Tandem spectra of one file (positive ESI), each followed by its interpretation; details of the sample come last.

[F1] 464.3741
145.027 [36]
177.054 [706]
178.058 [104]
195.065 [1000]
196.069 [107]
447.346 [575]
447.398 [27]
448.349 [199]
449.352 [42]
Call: Tentatively octadecyl (E)-3-(4-hydroxy-3-methoxyphenyl)prop-2-enoate, CCCCCCCCCCCCCCCCCCOC(=O)C=Cc1ccc(O)c(OC)c1 or a related isomer (C28H46O4, [M+NH4]+). Estimated probability 0.51. tR 1021 s.
Possible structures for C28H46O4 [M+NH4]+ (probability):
- octadecyl (E)-3-(4-hydroxy-3-methoxyphenyl)prop-2-enoate, CCCCCCCCCCCCCCCCCCOC(=O)C=Cc1ccc(O)c(OC)c1: 0.23
- COc1cc(C=CC(=O)OCCCCCCCCCCCCCCCC(C)C)ccc1O: 0.08
- none of these: 0.69
Peak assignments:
- 447.346 C28H47O4+
- 195.065 C10H11O4+
- 177.054 C10H9O3+

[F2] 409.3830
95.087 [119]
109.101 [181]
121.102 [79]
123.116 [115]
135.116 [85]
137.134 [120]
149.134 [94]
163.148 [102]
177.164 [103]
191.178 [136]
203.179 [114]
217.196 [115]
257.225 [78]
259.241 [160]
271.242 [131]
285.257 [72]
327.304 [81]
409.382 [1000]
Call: The ion is C30H49+. This scan alone may not settle the call. Estimated probability 0.98. tR 1021 s.
Possible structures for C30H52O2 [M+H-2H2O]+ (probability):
- Dammarenediol II, CC(C)=CCCC(C)(O)C1CCC2(C)C1CCC1C3(C)CCC(O)C(C)(C)C3CCC12C: 0.14
- none of these: 0.86
Peak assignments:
- 409.382 precursor
- 327.304 C24H39+
- 285.257 C21H33+
- 271.242 C20H31+
- 259.241 C19H31+
- 257.225 C19H29+
- 217.196 C16H25+
- 203.179 C15H23+
- 191.178 C14H23+
- 177.164 C13H21+
- 163.148 C12H19+
- 137.134 C10H17+
- 135.116 C10H15+
- 123.116 C9H15+
- 121.102 C9H13+
- 109.101 C8H13+
- 95.087 C7H11+

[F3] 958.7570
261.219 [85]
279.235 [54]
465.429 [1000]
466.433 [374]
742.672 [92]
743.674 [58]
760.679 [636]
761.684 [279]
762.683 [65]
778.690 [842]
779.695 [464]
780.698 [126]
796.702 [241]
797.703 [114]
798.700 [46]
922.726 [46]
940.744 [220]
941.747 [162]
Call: Mass differences fit H2O to 940.744, C6H10O5 to 796.702, C6H12O6 to 778.690. No formula scored well. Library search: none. tR 1022 s.

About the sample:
Acquired on: Maxis II q-TOF
Preparation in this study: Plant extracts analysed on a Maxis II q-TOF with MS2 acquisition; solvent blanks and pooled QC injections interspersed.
Run type: pooled QC
Dataset: Various plant parts
Keywords: Euphorbia, LC-MS
